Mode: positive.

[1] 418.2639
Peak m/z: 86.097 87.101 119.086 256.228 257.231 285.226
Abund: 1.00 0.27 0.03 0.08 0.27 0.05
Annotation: By mass alone: 86.097 C5H12N+. Possible markers: 86.097 (leucine or isoleucine immonium). Ranked ion formulas (unconfirmed): C21H40NO5S+ (78% of fragment height). RT 13.9 min.

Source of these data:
Species: Pseudomonas baetica
Acquired on: Q Exactive
Study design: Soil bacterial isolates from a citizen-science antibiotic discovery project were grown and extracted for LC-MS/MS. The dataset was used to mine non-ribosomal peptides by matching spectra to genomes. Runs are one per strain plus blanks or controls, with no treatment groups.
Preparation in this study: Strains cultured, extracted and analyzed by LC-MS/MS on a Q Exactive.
Strain: 04-6(1)
Study: Tiny Earth JGI strains Batch 1
